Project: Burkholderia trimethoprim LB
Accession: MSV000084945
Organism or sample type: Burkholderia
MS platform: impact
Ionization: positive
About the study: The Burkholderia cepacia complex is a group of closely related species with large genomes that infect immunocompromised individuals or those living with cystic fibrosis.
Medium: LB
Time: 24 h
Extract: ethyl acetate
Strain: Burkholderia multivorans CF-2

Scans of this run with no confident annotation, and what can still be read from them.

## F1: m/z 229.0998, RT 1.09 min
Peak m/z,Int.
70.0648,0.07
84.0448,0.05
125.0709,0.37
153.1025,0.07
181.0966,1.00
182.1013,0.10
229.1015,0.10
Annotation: Tentatively cyclo(methionylpropyl), CSCCC1NC(=O)C2CCCN2C1=O or a related isomer (C10H16N2O2S, [M+H]+).
Assigned peaks: 229.1015 = precursor; 181.0966 = C9H13N2O2+; 153.1025 = C8H13N2O+; 125.0709 = C6H9N2O+; 84.0448 = C4H6NO+; 70.0648 = C4H8N+
Possible structures for C10H16N2O2S [M+H]+ (probability): cyclo(methionylpropyl), CSCCC1NC(=O)C2CCCN2C1=O: 0.60; none of these: 0.40

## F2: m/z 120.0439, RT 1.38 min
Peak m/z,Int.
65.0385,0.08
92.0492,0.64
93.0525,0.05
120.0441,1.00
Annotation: [M+H-H2O]+ of C7H7NO2; probably 2-Aminobenzoic acid, Nc1ccccc1C(=O)O or a near isomer.
Assigned peaks: 120.0441 = precursor; 92.0492 = C6H6N+; 65.0385 = C5H5+
Possible structures for C7H7NO2 [M+H-H2O]+ (probability): 2-Aminobenzoic acid, Nc1ccccc1C(=O)O: 0.47; none of these: 0.53

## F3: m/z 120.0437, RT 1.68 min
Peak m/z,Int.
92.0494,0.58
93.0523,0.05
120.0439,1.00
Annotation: [M+H-H2O]+ of C7H7NO2, probably 2-Aminobenzoic acid, Nc1ccccc1C(=O)O.
Assigned peaks: 120.0439 = precursor; 92.0494 = C6H6N+
Possible structures for C7H7NO2 [M+H-H2O]+ (probability): 2-Aminobenzoic acid, Nc1ccccc1C(=O)O: 0.73; none of these: 0.27

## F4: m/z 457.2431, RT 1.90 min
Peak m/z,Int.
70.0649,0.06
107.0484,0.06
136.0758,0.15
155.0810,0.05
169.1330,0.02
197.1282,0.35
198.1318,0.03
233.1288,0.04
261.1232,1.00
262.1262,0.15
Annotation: Tentatively Mabetailiamide, CC(C)C1NC(=O)C2CCCN2C(=O)C(Cc2ccc(O)cc2)NC(=O)C2CCCN2C1=O or a related isomer (C24H32N4O5, [M+H]+). Class: Carboxylic acids and derivatives.
Assigned peaks: 261.1232 = C14H17N2O3+; 197.1282 = C10H17N2O2+; 155.0810 = C7H11N2O2+; 136.0758 = C8H10NO+; 107.0484 = C7H7O+; 70.0649 = C4H8N+
Possible structures for C24H32N4O5 [M+H]+ (probability): Mabetailiamide, CC(C)C1NC(=O)C2CCCN2C(=O)C(Cc2ccc(O)cc2)NC(=O)C2CCCN2C1=O: 0.60; none of these: 0.40

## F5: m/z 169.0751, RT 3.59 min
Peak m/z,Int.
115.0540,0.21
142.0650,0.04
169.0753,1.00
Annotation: [M+H]+ of C11H8N2; best candidate, uncertain: Norharman, c1ccc2c(c1)[nH]c1cnccc12. Class: Indoles and derivatives.
Assigned peaks: 169.0753 = precursor; 142.0650 = C10H8N+; 115.0540 = C9H7+
Possible structures for C11H8N2 [M+H]+ (probability): Norharman, c1ccc2c(c1)[nH]c1cnccc12: 0.54; 5-Carboline, c1ccc2c(c1)[nH]c1ccncc12: 0.04; none of these: 0.42

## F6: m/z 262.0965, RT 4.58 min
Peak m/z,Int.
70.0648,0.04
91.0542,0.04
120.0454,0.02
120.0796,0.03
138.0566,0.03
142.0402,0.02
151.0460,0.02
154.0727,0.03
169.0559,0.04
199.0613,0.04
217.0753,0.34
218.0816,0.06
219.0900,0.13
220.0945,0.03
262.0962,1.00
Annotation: Likely formula C16H11N3O ([M+H]+, ion C16H12N3O+).
Assigned peaks: 262.0962 = precursor; 219.0900 = C15H11N2+; 217.0753 = C15H9N2+; 91.0542 = C7H7+
Possible structures for C16H11N3O [M+H]+ (probability): 10H-indolo[3,2-b]quinoline-11-carboxamide, NC(=O)c1c2ccccc2nc2c1[nH]c1ccccc12: 0.49; 5-cyanobenzo[b][1]benzazepine-11-carboxamide, N#CC1=Cc2ccccc2N(C(N)=O)c2ccccc21: 0.03; none of these: 0.48

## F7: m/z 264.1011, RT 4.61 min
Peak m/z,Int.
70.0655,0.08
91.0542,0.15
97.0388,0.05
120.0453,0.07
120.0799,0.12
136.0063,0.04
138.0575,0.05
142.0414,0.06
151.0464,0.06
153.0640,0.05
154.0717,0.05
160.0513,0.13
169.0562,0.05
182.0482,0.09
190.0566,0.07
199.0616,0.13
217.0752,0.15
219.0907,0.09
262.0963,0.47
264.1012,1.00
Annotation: Low-mass fragments fit 97.0388 C4H5N2O+, 91.0542 C7H7+, 70.0655 C4H8N+. Often a marker: 91.0542 (benzyl or tropylium), 70.0655 (proline immonium); isomers are possible.

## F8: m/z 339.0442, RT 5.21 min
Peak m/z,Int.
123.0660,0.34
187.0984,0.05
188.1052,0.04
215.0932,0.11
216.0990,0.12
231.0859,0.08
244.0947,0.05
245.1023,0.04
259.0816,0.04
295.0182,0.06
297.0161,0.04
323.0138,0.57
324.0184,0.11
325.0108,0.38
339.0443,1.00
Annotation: [M+H]+ of C13H15BrN4O2, probably Brodimoprim, COc1cc(Cc2cnc(N)nc2N)cc(OC)c1Br. Class: Phenol ethers.
Assigned peaks: 339.0443 = precursor; 323.0138 = C12H12BrN4O2+; 295.0182 = C11H12BrN4O+; 245.1023 = C12H13N4O2+; 231.0859 = C11H11N4O2+; 216.0990 = C11H12N4O+•; 123.0660 = C5H7N4+ from *Cc1cnc(N)nc1N
Possible structures for C13H15BrN4O2 [M+H]+ (probability): Brodimoprim, COc1cc(Cc2cnc(N)nc2N)cc(OC)c1Br: 0.78; COc1cc(Cc2cnc(N)nc2N)cc(Br)c1OC: 0.12; none of these: 0.10

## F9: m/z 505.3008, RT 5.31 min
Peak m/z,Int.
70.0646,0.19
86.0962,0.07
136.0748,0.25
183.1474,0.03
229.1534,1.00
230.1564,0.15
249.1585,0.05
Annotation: Tentatively CCC(C)C(NC(=O)C1CCCN1C(=O)C(NC(=O)C(N)Cc1ccc(O)cc1)C(C)CC)C(=O)O or a related isomer (C26H40N4O6, [M+H]+).
Assigned peaks: 249.1585 = C14H21N2O2+; 229.1534 = C11H21N2O3+; 136.0748 = C8H10NO+; 86.0962 = C5H12N+; 70.0646 = C4H8N+

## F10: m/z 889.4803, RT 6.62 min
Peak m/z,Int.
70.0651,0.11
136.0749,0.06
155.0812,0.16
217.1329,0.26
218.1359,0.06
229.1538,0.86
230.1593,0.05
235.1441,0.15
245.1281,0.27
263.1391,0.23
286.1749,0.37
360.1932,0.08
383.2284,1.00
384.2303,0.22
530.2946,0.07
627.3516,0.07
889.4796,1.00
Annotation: Tentatively CCC(C)C(NC(=O)C1CCCN1C(=O)CNC(=O)C1CCCN1C(=O)C(Cc1ccccc1)NC(=O)C1CCCN1C(=O)C(Cc1ccc(O)cc1)NC(=O)C(N)C(C)C)C(=O)O or a related isomer (C46H64N8O10, [M+H]+).
Assigned peaks: 889.4796 = precursor; 286.1749 = C13H24N3O4+; 263.1391 = C14H19N2O3+; 245.1281 = C14H17N2O2+; 235.1441 = C13H19N2O2+; 229.1538 = C11H21N2O3+; 217.1329 = C13H17N2O+; 155.0812 = C7H11N2O2+; 136.0749 = C8H10NO+; 70.0651 = C4H8N+
Possible structures for C46H64N8O10 [M+H]+ (probability): CCC(C)C(NC(=O)C1CCCN1C(=O)CNC(=O)C1CCCN1C(=O)C(Cc1ccccc1)NC(=O)C1CCCN1C(=O)C(Cc1ccc(O)cc1)NC(=O)C(N)C(C)C)C(=O)O: 0.38; none of these: 0.62

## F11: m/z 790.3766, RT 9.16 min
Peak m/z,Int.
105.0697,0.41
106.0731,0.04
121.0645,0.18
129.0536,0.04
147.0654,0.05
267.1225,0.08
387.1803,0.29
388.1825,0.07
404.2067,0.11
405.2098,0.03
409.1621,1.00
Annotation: Likely formula C22H26O6 ([2M+NH4]+, ion C44H56NO12+). Another ion of the same compound would help confirm this.
Assigned peaks: 409.1621 = C24H25O6+; 404.2067 = C22H30NO6+; 387.1803 = C22H27O6+; 267.1225 = C14H19O5+; 147.0654 = C6H11O4+; 129.0536 = C6H9O3+; 121.0645 = C8H9O+; 105.0697 = C8H9+

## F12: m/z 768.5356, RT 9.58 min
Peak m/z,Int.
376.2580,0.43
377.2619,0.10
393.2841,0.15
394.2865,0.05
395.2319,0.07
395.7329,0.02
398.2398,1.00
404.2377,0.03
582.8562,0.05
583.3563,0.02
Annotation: [2M+NH4]+ of C21H33N3O3; best candidate, uncertain: CC(C)(C)C(=O)Nc1cc(NC(=O)C(C)(C)C)cc(NC(=O)C(C)(C)C)c1. Another ion of the same compound would help confirm this.
Assigned peaks: 398.2398 = C18H32N5O5+; 395.2319 = C24H31N2O3+; 393.2841 = C21H37N4O3+; 376.2580 = C21H34N3O3+

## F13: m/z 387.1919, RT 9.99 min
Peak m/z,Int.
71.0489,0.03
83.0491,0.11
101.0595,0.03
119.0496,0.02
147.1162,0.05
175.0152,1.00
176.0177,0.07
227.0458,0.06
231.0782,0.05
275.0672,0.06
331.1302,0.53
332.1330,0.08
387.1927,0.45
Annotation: Candidate ion formulas, none certain: C19H32O6P+ (score 0.49, explains 87%). Precursor loses C4H8 to 331.1302. Low-mass fragments fit 83.0491 C5H7O+.

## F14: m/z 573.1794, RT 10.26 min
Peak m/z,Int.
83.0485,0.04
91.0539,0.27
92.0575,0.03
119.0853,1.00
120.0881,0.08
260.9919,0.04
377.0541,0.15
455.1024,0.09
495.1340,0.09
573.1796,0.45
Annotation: Low-mass fragments fit 119.0853 C9H11+, 91.0539 C7H7+. Often a marker: 91.0539 (benzyl or tropylium); isomers are possible.

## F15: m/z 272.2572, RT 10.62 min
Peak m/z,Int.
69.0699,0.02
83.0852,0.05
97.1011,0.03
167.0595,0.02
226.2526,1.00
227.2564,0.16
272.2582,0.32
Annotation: Tentatively 2-aminohexadecanoic acid, CCCCCCCCCCCCCCC(N)C(=O)O or a related isomer (C16H33NO2, [M+H]+). Class: Carboxylic acids and derivatives.
Assigned peaks: 272.2582 = precursor; 226.2526 = C15H32N+; 83.0852 = C6H11+
Possible structures for C16H33NO2 [M+H]+ (probability): 2-aminohexadecanoic acid, CCCCCCCCCCCCCCC(N)C(=O)O: 0.53; none of these: 0.47

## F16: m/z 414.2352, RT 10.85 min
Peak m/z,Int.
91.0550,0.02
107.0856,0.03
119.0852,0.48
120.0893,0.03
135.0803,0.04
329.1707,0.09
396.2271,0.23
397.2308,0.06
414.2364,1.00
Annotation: Low-mass fragments fit 135.0803 C9H11O+, 119.0852 C9H11+, 107.0856 C8H11+.

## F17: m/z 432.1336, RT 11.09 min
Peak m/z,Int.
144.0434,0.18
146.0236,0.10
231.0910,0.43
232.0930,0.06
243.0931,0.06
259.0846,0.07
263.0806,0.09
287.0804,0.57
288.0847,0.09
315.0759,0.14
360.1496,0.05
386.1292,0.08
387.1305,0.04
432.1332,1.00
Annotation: Candidate ion formulas, none certain: C22H23N3NaO3S+ (score 0.26, explains 95%). Precursor loses CH2O2 to 386.1292.

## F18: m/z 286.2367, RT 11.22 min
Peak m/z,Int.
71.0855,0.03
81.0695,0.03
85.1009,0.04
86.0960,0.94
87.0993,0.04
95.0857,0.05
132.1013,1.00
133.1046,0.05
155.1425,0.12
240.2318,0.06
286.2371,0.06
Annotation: Tentatively 2-(decanoylamino)hexanoic acid, CCCCCCCCCC(=O)NC(CCCC)C(=O)O or a related isomer (C16H31NO3, [M+H]+). Class: Carboxylic acids and derivatives.
Assigned peaks: 286.2371 = precursor; 240.2318 = C15H30NO+; 155.1425 = C10H19O+; 132.1013 = C6H14NO2+; 95.0857 = C7H11+; 86.0960 = C5H12N+; 85.1009 = C6H13+
Possible structures for C16H31NO3 [M+H]+ (probability): Leu-C10:0, CCCCCCCCCC(=O)NC(CC(C)C)C(=O)O: 0.30; 2-(decanoylamino)hexanoic acid, CCCCCCCCCC(=O)NC(CCCC)C(=O)O: 0.04; 2-(decanoylamino)-3-methylpentanoic acid, CCCCCCCCCC(=O)NC(C(=O)O)C(C)CC (in silico): 0.03; none of these: 0.63

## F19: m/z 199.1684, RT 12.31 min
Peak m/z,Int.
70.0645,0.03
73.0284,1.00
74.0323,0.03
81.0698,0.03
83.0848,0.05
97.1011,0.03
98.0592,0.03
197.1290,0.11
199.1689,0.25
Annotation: Probably FA 12:1, C12H22O2, as [M+H]+.
Assigned peaks: 199.1689 = precursor; 83.0848 = C6H11+; 73.0284 = C3H5O2+
